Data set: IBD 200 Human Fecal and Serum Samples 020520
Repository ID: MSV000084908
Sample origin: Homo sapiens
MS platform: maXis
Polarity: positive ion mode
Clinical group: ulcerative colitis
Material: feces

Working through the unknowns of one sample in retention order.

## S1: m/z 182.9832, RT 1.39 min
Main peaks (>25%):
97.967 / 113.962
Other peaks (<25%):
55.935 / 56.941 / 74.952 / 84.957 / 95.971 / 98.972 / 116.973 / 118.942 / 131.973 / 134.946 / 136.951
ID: Likely inorganic or metal-containing ion. Confidence 0.80.

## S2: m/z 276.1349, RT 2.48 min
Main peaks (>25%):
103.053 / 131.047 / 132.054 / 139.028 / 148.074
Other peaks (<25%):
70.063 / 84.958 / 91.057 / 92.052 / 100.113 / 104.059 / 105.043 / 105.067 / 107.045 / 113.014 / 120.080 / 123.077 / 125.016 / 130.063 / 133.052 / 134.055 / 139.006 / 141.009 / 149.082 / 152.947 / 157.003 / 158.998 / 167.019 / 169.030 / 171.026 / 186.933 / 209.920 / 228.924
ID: Reads as calcium adduct ion (CaC10H24N2O4+). Confidence 0.52.

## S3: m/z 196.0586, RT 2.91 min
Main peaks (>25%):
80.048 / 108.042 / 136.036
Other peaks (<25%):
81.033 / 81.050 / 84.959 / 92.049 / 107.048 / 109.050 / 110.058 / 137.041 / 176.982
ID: Likely N-Acetyl Mesalazine, CC(=O)Nc1ccc(O)c(C(=O)O)c1 (C9H9NO4, [M+H]+). Likely class: Benzene and substituted derivatives. Confidence 0.83.
Peak formulas, by exact mass: 80.048 C5H6N+; 81.033 C5H5O+; 92.049 C6H6N+; 107.048 C7H7O+ loss of C2H3NO3; 108.042 C6H6NO+ loss of C3H4O3; 110.058 C6H8NO+ loss of C3H2O3; 136.036 C7H6NO2+ loss of C2H4O2
Structure candidates for C9H9NO4 [M+H]+, most likely first: 0.83 N-Acetyl Mesalazine, CC(=O)Nc1ccc(O)c(C(=O)O)c1; 0.17 something else

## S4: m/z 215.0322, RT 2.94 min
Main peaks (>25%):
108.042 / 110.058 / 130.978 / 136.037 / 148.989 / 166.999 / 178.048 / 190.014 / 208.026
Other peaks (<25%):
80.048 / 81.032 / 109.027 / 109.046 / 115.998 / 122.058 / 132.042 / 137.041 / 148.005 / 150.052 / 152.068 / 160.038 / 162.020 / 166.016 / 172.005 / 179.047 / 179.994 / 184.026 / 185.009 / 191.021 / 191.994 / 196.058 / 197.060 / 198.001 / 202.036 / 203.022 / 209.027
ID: Reads as calcium adduct ion (CaC6H11N2O4+). Confidence 0.74.

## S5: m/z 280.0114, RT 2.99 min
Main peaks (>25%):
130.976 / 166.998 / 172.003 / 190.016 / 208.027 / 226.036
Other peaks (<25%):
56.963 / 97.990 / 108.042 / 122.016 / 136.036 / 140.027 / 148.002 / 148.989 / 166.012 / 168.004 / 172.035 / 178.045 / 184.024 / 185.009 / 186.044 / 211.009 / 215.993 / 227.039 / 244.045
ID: Likely metal adduct ion. Confidence 0.79.

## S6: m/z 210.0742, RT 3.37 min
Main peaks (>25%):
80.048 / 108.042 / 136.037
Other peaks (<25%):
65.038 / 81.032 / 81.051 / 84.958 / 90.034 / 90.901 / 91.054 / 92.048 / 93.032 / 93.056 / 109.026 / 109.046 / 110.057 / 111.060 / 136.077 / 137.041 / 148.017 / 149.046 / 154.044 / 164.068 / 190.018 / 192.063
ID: [M+H]+ of C10H11NO4; best candidate, uncertain: 2-hydroxy-5-(propanoylamino)benzoic acid, CCC(=O)Nc1ccc(O)c(C(=O)O)c1. Likely class: Benzene and substituted derivatives. Confidence 0.62.
Peak formulas, by exact mass: 80.048 C5H6N+; 92.048 C6H6N+; 108.042 C6H6NO+; 109.026 C6H5O2+; 136.037 C7H6NO2+ loss of C3H6O2; 164.068 C9H10NO2+ loss of CH2O2; 192.063 C10H10NO3+ loss of H2O
Structure candidates for C10H11NO4 [M+H]+, most likely first: 0.62 2-hydroxy-5-(propanoylamino)benzoic acid, CCC(=O)Nc1ccc(O)c(C(=O)O)c1; 0.38 something else

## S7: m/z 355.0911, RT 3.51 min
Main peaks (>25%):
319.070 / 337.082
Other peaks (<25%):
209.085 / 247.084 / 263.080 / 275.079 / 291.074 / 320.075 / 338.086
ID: C18H15N2O6+; most likely C18H14N2O6 as [M+H]+. No structure assigned. Confidence 0.82.
Peak formulas, by exact mass: 275.079 C17H11N2O2+ loss of CH4O4; 291.074 C17H11N2O3+ loss of CH2O2 + H2O; 319.070 C18H11N2O4+ loss of 2 H2O; 337.082 C18H13N2O5+ loss of H2O
Structure candidates for C18H14N2O6 [M+H]+, most likely first: 0.18 pyrazolofluostatin B, CC1(O)c2[nH]nc3c(O)c4c(c(c23)C(O)C1O)C(=O)c1cccc(O)c1-4; 0.82 something else

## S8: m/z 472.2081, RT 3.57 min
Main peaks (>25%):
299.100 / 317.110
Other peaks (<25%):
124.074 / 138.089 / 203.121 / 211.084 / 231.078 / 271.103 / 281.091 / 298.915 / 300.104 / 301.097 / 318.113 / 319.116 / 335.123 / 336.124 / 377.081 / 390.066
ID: Tentative composition C24H30N3O7+. Confidence 0.51.
Peak formulas, by exact mass: 124.074 C7H10NO+; 138.089 C8H12NO+; 299.100 C16H15N2O4+; 317.110 C16H17N2O5+

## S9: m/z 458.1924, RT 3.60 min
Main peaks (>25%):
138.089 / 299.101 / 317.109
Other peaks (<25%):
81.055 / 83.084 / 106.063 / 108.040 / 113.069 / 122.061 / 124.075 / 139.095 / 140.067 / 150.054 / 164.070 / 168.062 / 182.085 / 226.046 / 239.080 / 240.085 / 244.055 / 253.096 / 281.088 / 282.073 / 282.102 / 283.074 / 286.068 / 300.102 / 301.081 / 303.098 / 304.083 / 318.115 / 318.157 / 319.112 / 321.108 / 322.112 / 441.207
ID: Tentative composition C23H28N3O7+. Confidence 0.82.
Peak formulas, by exact mass: 83.084 C6H11+; 124.075 C7H10NO+; 138.089 C8H12NO+; 317.109 C16H17N2O5+

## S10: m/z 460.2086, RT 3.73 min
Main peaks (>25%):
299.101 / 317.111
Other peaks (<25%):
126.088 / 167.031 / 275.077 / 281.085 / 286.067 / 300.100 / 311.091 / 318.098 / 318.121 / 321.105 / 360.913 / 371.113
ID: Tentative composition C23H30N3O7+. Confidence 0.73.
Peak formulas, by exact mass: 299.101 C16H15N2O4+; 300.100 C20H14NO2+; 311.091 C18H15O5+; 318.098 C16H16NO6+; 321.105 C15H17N2O6+; 371.113 C20H19O7+ loss of C3H11N3

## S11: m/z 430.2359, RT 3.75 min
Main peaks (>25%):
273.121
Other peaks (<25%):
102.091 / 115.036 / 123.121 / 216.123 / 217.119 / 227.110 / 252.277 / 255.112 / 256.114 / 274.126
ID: C23H32N3O5+; most likely C23H31N3O5 as [M+H]+. No structure assigned. Confidence 0.72.
Peak formulas, by exact mass: 216.123 C10H18NO4+; 255.112 C15H15N2O2+; 273.121 C15H17N2O3+

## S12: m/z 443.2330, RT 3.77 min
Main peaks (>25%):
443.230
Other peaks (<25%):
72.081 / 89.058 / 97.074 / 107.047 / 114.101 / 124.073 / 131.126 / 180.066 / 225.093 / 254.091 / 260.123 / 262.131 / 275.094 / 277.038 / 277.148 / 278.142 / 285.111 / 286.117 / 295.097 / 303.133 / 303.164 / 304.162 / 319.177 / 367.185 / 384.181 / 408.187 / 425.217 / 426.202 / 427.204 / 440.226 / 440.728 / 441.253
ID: Neutral losses: NH3 to 426.202, H2O to 425.217. Small ions: 89.058 C4H9O2+, 72.081 C4H10N+. No formula scored well. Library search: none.

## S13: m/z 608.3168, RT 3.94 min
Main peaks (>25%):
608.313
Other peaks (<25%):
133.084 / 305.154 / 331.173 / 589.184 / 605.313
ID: Tentative composition C33H43N4O7+. The selected precursor is its M+1 isotope peak. Confidence 0.57.

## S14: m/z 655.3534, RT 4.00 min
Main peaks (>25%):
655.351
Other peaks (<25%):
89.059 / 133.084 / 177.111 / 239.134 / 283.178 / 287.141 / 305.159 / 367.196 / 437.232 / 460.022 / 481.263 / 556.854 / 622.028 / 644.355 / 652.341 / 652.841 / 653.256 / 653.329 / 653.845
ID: Tentative composition C30H55O15+. This scan alone may not settle the call.

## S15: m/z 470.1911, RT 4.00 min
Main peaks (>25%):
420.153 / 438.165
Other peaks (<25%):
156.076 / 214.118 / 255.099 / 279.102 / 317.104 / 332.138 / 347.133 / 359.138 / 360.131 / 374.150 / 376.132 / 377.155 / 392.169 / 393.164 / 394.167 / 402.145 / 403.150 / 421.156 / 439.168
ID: Likely metal adduct ion. Confidence 0.52.

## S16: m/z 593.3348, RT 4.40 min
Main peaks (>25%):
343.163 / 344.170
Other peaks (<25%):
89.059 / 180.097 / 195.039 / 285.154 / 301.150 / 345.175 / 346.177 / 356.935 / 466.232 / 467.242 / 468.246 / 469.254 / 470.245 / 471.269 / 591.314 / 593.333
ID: C33H45N4O6+; most likely C33H44N4O6 as [M+H]+. No structure assigned. Likely class: Tetrapyrroles and derivatives. This scan alone may not settle the call. Confidence 0.81.
Peak formulas, by exact mass: 469.254 C28H37O6+; 593.333 precursor
Structure candidates for C33H44N4O6 [M+H]+, most likely first: 0.10 CCC1=C(C)C(=O)NC1CC1=NC(=Cc2[nH]c(CC3NC(=O)C(CC)C3C)c(C)c2CCC(=O)O)C(CCC(=O)O)=C1C (in silico); 0.03 CCC=C(C)C(Cc1[nH]c(C=C2N=C(CC3NC(=O)C(C)=C3CC)C(C)=C2CCC(=O)O)c(CCC(=O)O)c1C)NC=O; 0.87 something else
